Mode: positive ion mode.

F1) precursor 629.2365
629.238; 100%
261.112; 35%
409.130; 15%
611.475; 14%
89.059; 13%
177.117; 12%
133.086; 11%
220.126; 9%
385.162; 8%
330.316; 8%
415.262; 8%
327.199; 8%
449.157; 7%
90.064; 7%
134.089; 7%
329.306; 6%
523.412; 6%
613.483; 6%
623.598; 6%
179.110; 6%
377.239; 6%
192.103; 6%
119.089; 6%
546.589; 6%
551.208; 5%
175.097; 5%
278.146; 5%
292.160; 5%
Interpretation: Ion formula probably C36H37O10+. This ion alone may not settle the call. Elutes at 388 s.

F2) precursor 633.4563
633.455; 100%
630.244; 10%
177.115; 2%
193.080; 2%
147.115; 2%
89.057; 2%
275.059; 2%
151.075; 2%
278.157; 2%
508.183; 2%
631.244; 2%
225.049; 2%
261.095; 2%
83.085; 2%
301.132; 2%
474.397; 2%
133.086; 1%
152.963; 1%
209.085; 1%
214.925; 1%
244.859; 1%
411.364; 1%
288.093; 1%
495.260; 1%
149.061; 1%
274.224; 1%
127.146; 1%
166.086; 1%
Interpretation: Low-mass fragments fit 133.086 C6H13O3+, 83.085 C6H11+. Formula: undetermined. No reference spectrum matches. Elutes at 390 s.

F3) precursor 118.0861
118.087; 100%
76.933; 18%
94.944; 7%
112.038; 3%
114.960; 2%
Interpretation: Composition C5H12NO2+; not identified further. This scan alone may not settle the call. Elutes at 391 s.

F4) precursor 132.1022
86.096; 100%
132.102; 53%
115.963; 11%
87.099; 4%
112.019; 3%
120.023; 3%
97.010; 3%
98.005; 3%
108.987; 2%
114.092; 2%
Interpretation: Tentatively Leucine, CC(C)CC(N)C(=O)O or a related isomer (C6H13NO2, [M+H]+). Class: Carboxylic acids and derivatives. Elutes at 394 s.
Ranked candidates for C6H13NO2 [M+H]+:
Leucine, CC(C)CC(N)C(=O)O 52%
Isoleucine, CCC(C)C(N)C(=O)O 7%
other 41%
Annotated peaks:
86.096 = C5H12N+
132.102 = precursor

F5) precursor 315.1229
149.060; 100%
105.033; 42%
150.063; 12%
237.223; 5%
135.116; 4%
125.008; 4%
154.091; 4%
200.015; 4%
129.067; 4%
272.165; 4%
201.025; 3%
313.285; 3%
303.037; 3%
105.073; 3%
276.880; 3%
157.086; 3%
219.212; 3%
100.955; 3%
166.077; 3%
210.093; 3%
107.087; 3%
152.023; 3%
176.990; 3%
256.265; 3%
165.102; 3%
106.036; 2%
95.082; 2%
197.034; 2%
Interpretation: [M+H]+ of C18H18O5, probably Diethylene glycol dibenzoate, O=C(OCCOCCOC(=O)c1ccccc1)c1ccccc1. This scan alone may not settle the call. Elutes at 396 s.
Ranked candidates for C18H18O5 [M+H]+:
Diethylene glycol dibenzoate, O=C(OCCOCCOC(=O)c1ccccc1)c1ccccc1 87%
other 13%
Annotated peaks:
105.033 = C7H5O+ benzoyl
135.116 = C10H15+
149.060 = C9H9O2+

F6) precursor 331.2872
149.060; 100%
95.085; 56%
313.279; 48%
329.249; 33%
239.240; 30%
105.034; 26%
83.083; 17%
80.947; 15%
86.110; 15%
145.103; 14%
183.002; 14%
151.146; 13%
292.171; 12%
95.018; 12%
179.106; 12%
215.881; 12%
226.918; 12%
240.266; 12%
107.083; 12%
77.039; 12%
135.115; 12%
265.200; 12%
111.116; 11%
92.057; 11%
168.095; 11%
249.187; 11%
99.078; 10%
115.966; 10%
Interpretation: Low-mass fragments fit 95.085 C7H11+, 77.039 C6H5+. Formula: undetermined. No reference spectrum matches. Elutes at 401 s.

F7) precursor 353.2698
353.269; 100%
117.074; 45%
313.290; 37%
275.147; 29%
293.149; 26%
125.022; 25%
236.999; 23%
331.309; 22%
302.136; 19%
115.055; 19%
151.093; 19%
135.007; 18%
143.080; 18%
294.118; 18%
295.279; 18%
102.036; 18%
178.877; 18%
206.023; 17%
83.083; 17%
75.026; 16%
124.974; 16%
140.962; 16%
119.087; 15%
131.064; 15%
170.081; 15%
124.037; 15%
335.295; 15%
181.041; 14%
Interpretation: Low-mass fragments fit 115.055 C9H7+. Formula: undetermined. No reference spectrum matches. Elutes at 401 s.

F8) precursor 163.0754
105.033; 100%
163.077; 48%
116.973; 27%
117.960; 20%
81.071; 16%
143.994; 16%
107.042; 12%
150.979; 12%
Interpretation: Ion formula probably C10H11O2+. This scan alone may not settle the call. Elutes at 401 s.

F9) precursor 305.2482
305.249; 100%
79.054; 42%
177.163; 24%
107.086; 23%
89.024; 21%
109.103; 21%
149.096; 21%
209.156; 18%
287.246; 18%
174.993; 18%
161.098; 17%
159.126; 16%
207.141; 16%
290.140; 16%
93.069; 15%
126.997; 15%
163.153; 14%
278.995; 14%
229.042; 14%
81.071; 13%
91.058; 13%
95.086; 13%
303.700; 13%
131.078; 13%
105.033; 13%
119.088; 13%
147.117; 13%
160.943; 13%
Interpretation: Composition C20H33O2+; not identified further. Much of the strong signal is not assigned to this ion. Elutes at 405 s.

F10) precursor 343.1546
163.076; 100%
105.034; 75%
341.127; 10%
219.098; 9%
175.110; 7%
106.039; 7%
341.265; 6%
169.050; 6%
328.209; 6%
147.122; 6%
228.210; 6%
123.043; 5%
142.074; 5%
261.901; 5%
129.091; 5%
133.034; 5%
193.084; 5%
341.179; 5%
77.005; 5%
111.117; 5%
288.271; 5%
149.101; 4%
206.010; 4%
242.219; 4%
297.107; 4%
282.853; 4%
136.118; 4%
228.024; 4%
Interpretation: Composition C20H23O5+; not identified further. Elutes at 405 s.

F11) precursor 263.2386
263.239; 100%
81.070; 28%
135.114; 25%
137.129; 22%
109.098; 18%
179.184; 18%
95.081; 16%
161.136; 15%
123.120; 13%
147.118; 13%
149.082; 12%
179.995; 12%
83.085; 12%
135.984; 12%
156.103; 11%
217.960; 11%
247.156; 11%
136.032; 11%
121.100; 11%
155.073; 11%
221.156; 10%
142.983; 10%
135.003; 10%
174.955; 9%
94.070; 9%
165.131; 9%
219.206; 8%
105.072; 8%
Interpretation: Low-mass fragments fit 81.070 C6H9+. Formula: undetermined. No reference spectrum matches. Elutes at 409 s.

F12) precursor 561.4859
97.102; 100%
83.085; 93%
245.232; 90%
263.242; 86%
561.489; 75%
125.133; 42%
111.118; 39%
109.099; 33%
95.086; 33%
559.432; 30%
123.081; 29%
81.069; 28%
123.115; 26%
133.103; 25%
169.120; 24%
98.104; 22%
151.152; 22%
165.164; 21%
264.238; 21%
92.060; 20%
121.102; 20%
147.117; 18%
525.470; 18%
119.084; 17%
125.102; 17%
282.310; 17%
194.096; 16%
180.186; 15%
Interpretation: Low-mass fragments fit 165.164 C12H21+, 147.117 C11H15+, 125.133 C9H17+, 123.081 C8H11O+, 121.102 C9H13+, 97.102 C7H13+, 95.086 C7H11+, 83.085 C6H11+, 81.069 C6H9+. Formula: undetermined. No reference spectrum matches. Elutes at 410 s.

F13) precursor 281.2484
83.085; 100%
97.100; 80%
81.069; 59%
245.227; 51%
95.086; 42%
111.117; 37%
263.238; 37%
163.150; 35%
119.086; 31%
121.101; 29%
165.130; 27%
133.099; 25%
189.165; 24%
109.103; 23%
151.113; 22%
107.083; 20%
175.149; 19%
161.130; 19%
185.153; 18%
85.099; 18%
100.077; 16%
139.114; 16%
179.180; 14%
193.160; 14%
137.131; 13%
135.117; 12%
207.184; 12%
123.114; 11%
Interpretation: Composition C18H33O2+; not identified further. This scan alone may not settle the call. Elutes at 410 s.

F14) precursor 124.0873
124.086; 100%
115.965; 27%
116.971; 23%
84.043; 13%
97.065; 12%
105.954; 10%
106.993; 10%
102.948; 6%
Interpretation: Composition C6H10N3+; not identified further. This scan alone may not settle the call. Elutes at 415 s.

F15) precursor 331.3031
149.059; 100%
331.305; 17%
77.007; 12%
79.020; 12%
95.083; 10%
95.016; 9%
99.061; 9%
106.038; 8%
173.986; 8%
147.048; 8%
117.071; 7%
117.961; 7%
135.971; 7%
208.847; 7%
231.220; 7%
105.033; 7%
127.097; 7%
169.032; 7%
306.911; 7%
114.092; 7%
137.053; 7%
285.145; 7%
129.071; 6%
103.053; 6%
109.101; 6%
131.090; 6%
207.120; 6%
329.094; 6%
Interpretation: Low-mass fragments fit 114.092 C6H12NO+, 109.101 C8H13+. Formula: undetermined. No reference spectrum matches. Elutes at 416 s.

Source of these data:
Source: Homo sapiens
Mass spectrometer: maXis
Clinical group: rotavirus vaccine non-responder
Material: stool
Recent antibiotic use: <1 month
Extract: ethanol extraction
Study: CMI - UVA Fecal Metabolomics 10.11.2018
Repository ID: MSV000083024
